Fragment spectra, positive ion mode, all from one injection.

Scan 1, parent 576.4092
strong (>30%): 133.086 [C6H13O3+] 165.091 [C10H13O2+] 233.190 [C16H25O+] 277.216 [C18H29O2+]
medium (5-30%): 121.065 [C8H9O+] 131.070 [C6H11O3+] 147.080 [C10H11O+] 177.112 [C8H17O4+] 191.106 [C12H15O2+] 209.117 [C12H17O3+] 221.138 [C10H21O5+] 259.206 [C18H27O+] 321.242 447.259 [C22H39O9+] 559.384 [C30H55O9+ (loss of NH3)]
weak (<5%): 149.096 [C10H13O+] 167.107 211.133
Call: [M+NH4]+ of C30H54O9; best candidate, uncertain: Anapoe-X-114, CC(C)(C)CC(C)(C)c1ccc(OCCOCCOCCOCCOCCOCCOCCOCCO)cc1. Class: Benzene and substituted derivatives. Estimated probability 0.61. Elutes at 5.8 min.
Possible structures for C30H54O9 [M+NH4]+ (probability): Anapoe-X-114, CC(C)(C)CC(C)(C)c1ccc(OCCOCCOCCOCCOCCOCCOCCOCCO)cc1 0.61 | not listed 0.39

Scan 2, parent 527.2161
strong (>30%): 127.015 [C2H8O4P+] 227.068 [C7H16O6P+] 245.094 [C11H18O4P+] 401.208 [C20H34O6P+]
medium (5-30%): 179.047 [C6H12O4P+] 189.031 [C7H10O4P+] 197.057 [C6H14O5P+] 241.062 [C11H14O4P+]
weak (<5%): 101.059 [C5H9O2+] 301.156
Call: Ion C22H41O10P2+, likely [M+H]+ of C22H40O10P2; structure open. Estimated probability 0.81. Elutes at 4.4 min.
Possible structures for C22H40O10P2 [M+H]+ (probability): COP(=O)(OC)OCC(CO)(CO)COP(=O)(OC)Oc1ccc(C(C)(C)C)cc1C(C)(C)C (in silico) 0.14 | not listed 0.86

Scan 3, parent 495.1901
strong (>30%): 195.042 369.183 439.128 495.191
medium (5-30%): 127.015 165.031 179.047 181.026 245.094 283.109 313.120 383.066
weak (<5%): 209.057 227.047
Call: Precursor loses C4H8 to 439.128. Formula candidates: C21H37O9P2+ (100% of fragment height). Elutes at 3.6 min.

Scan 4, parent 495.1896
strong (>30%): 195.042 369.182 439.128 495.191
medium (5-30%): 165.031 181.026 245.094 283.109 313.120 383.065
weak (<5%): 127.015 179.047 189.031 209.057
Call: Precursor loses C4H8 to 439.128. Formula candidates: C21H37O9P2+ (100% of fragment height). Elutes at 4.5 min.

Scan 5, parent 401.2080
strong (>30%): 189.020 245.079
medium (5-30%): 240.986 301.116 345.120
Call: Formula candidates: C22H29N2O5+ (81% of fragment height). Elutes at 5.0 min.

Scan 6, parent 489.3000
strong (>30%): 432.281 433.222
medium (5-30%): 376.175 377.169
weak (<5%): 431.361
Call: Tentative composition C29H44O4P+. The selected precursor is its M+2 isotope peak. Elutes at 6.2 min.

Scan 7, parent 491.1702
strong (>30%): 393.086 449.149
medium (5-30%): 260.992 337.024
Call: Formula candidates: C20H31N2O10S+ (100% of fragment height). Elutes at 4.0 min.

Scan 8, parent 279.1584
strong (>30%): 149.023 [C8H5O3+]
medium (5-30%): 165.073
Call: Tentatively Dibutyl phthalate, CCCCOC(=O)c1ccccc1C(=O)OCCCC or a related isomer (C16H22O4, [M+H]+). Estimated probability 0.51. Elutes at 4.7 min.
Possible structures for C16H22O4 [M+H]+ (probability): Dibutyl phthalate, CCCCOC(=O)c1ccccc1C(=O)OCCCC 0.51 | Diisobutyl phthalate, CC(C)COC(=O)c1ccccc1C(=O)OCC(C)C 0.07 | MEHP, CCCCC(CC)COC(=O)c1ccccc1C(=O)O 0.05 | not listed 0.37

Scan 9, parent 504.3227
strong (>30%): 375.172 [C21H28O4P+] 431.234 [C25H36O4P+ (loss of C4H11N)]
medium (5-30%): 319.109 [C17H20O4P+] 487.297 [C29H44O4P+ (loss of NH3)]
Call: [M+NH4]+ of C29H43O4P; best candidate, uncertain: CC(C)(C)c1cc2c(c(C(C)(C)C)c1)OP(=O)(O)Oc1c(cc(C(C)(C)C)cc1C(C)(C)C)C2. Estimated probability 0.62. Elutes at 5.8 min.
Possible structures for C29H43O4P [M+NH4]+ (probability): CC(C)(C)c1cc2c(c(C(C)(C)C)c1)OP(=O)(O)Oc1c(cc(C(C)(C)C)cc1C(C)(C)C)C2 0.62 | not listed 0.38

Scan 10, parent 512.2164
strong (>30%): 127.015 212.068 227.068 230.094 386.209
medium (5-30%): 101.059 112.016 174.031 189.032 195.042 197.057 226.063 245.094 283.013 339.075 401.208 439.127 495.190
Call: Precursor loses NH3 to 495.190. Formula candidates: C21H40NO9P2+ (100% of fragment height); C30H30N3O5+ (100% of fragment height). Elutes at 4.0 min.

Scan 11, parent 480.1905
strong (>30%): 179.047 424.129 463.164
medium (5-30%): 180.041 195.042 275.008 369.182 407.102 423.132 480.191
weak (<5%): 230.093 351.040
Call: Precursor loses NH3 to 463.164, C4H8 to 424.129. Formula candidates: C29H26N3O4+ (100% of fragment height). Elutes at 4.1 min.

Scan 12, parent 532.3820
strong (>30%): 121.065 [C8H9O+] 133.086 165.091 [C10H13O2+] 233.190 [C16H25O+] 277.216 [C18H29O2+] 375.172 403.233 [C20H35O8+] 431.235
medium (5-30%): 147.081 [C10H11O+] 177.112 191.107 [C12H15O2+] 209.117 [C12H17O3+] 259.206 [C18H27O+] 315.180 [C16H27O6+] 321.242 359.207 [C18H31O7+] 487.298 515.358 [C28H51O8+ (loss of NH3)]
Call: Likely CC(C)(C)CC(C)(C)c1ccc(OCCOCCOCCOCCOCCOCCOCCO)cc1 (C28H50O8, [M+NH4]+). Estimated probability 0.73. Elutes at 5.9 min.
Possible structures for C28H50O8 [M+NH4]+ (probability): CC(C)(C)CC(C)(C)c1ccc(OCCOCCOCCOCCOCCOCCOCCO)cc1 0.73 | not listed 0.27

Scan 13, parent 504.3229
strong (>30%): 375.172 [C21H28O4P+] 431.234 [C25H36O4P+ (loss of C4H11N)]
medium (5-30%): 319.108 [C17H20O4P+] 448.172 487.297 [C29H44O4P+ (loss of NH3)]
weak (<5%): 217.099 [C10H18O3P+]
Call: Tentative composition C29H47NO4P+. Estimated probability 0.59. Elutes at 5.3 min.
Possible structures for C29H43O4P [M+NH4]+ (probability): CC(C)(C)c1cc2c(c(C(C)(C)C)c1)OP(=O)(O)Oc1c(cc(C(C)(C)C)cc1C(C)(C)C)C2 0.47 | not listed 0.53

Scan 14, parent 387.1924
strong (>30%): 331.130 [C17H19N2O5+ (loss of C4H8)]
medium (5-30%): 175.015 231.078 [C12H11N2O3+] 275.068 [C13H11N2O5+] 387.193 [C21H27N2O5+ (precursor)]
Call: Tentative composition C21H27N2O5+. Another ion of the same compound would help confirm this. Estimated probability 0.62. Elutes at 4.6 min.

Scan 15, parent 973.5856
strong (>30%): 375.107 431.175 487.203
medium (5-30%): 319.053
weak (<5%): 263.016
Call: Tentative composition C58H87O8P2+. This scan alone may not settle the call. Estimated probability 0.82. Elutes at 6.2 min.
Possible structures for C29H43O4P [2M+H]+ (probability): CC(C)(C)c1cc2c(c(C(C)(C)C)c1)OP(=O)(O)Oc1c(cc(C(C)(C)C)cc1C(C)(C)C)C2 0.30 | not listed 0.70

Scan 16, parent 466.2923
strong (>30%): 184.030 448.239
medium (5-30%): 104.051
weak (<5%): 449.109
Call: Ion formula C22H45NO7P+; adduct and structure open. This scan alone may not settle the call. Some main peaks are unassigned, so the spectrum may be mixed. Elutes at 5.1 min.

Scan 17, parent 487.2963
strong (>30%): 375.172 [C21H28O4P+]
medium (5-30%): 319.109 [C17H20O4P+] 431.234 [C25H36O4P+ (loss of C4H8)]
Call: [M+H]+ of C29H43O4P; best candidate, uncertain: CC(C)(C)c1cc2c(c(C(C)(C)C)c1)OP(=O)(O)Oc1c(cc(C(C)(C)C)cc1C(C)(C)C)C2. Estimated probability 0.54. Elutes at 6.2 min.
Possible structures for C29H43O4P [M+H]+ (probability): CC(C)(C)c1cc2c(c(C(C)(C)C)c1)OP(=O)(O)Oc1c(cc(C(C)(C)C)cc1C(C)(C)C)C2 0.54 | CC(C)(C)c1ccc2c(C(C)(C)C)c1Cc1c(C(C)(C)C)ccc(c1C(C)(C)C)OP(=O)(O)O2 0.04 | COP1(=O)Oc2c(cc(C(C)(C)C)cc2C(C)(C)C)-c2cc(C(C)(C)C)cc(C(C)(C)C)c2O1 0.04 | CC(C)(C)c1cc2c(c(C(C)(C)C)c1)Cc1c(cc(C(C)(C)C)cc1C(C)(C)C)OP(=O)(O)O2 0.04 | not listed 0.34

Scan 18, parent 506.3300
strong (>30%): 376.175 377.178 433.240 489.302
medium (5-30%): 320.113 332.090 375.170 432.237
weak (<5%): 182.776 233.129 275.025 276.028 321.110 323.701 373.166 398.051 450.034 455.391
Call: Tentative composition C29H47NO4P+. The selected precursor is its M+2 isotope peak. Estimated probability 0.70. Elutes at 6.0 min.

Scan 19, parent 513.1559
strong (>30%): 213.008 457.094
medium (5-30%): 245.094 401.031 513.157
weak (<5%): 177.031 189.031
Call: Precursor loses C4H8 to 457.094. Formula candidates: C18H29N2O15+ (100% of fragment height). Elutes at 5.4 min.

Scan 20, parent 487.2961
strong (>30%): 375.172 [C21H28O4P+]
medium (5-30%): 319.109 [C17H20O4P+] 431.234 [C25H36O4P+ (loss of C4H8)]
Call: [M+H]+ of C29H43O4P; best candidate, uncertain: CC(C)(C)c1cc2c(c(C(C)(C)C)c1)OP(=O)(O)Oc1c(cc(C(C)(C)C)cc1C(C)(C)C)C2. Estimated probability 0.54. Elutes at 5.4 min.
Possible structures for C29H43O4P [M+H]+ (probability): CC(C)(C)c1cc2c(c(C(C)(C)C)c1)OP(=O)(O)Oc1c(cc(C(C)(C)C)cc1C(C)(C)C)C2 0.54 | CC(C)(C)c1ccc2c(C(C)(C)C)c1Cc1c(C(C)(C)C)ccc(c1C(C)(C)C)OP(=O)(O)O2 0.04 | COP1(=O)Oc2c(cc(C(C)(C)C)cc2C(C)(C)C)-c2cc(C(C)(C)C)cc(C(C)(C)C)c2O1 0.04 | CC(C)(C)c1cc2c(c(C(C)(C)C)c1)Cc1c(cc(C(C)(C)C)cc1C(C)(C)C)OP(=O)(O)O2 0.04 | not listed 0.34

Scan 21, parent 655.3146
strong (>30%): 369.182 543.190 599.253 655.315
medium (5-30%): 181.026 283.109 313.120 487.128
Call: Precursor loses C4H8 to 599.253. Formula candidates: C40H44N2NaO5+ (100% of fragment height). Elutes at 5.8 min.

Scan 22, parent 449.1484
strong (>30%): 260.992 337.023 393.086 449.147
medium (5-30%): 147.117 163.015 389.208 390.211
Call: Precursor loses C4H8 to 393.086. Formula candidates: C20H25N4O6S+ (82% of fragment height). Elutes at 5.1 min.

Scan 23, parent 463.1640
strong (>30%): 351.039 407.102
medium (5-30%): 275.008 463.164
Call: Precursor loses C4H8 to 407.102. Formula candidates: C21H27N4O6S+ (100% of fragment height). Elutes at 3.7 min.

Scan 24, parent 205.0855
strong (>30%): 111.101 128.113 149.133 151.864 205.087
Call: Tentative composition C12H13O3+. This scan alone may not settle the call. Elutes at 6.3 min.

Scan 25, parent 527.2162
strong (>30%): 127.015 [C2H8O4P+] 227.068 [C7H16O6P+] 245.094 [C11H18O4P+] 401.209 [C20H34O6P+]
medium (5-30%): 179.047 [C6H12O4P+] 189.031 [C7H10O4P+] 197.058 [C6H14O5P+] 241.063 [C11H14O4P+]
weak (<5%): 101.060 301.156 527.217 [C22H41O10P2+ (precursor)]
Call: Ion C22H41O10P2+, likely [M+H]+ of C22H40O10P2; structure open. Estimated probability 0.81. Elutes at 3.7 min.
Possible structures for C22H40O10P2 [M+H]+ (probability): COP(=O)(OC)OCC(CO)(CO)COP(=O)(OC)Oc1ccc(C(C)(C)C)cc1C(C)(C)C (in silico) 0.14 | not listed 0.86

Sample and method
Organism or sample type: Homo sapiens
Instrument: LTQ Velos ETD
This injection: method: lipidomics LC-MS/MS positive mode; material: cerebrospinal fluid; clinical group: reference population (no known metabolic disease)
Study: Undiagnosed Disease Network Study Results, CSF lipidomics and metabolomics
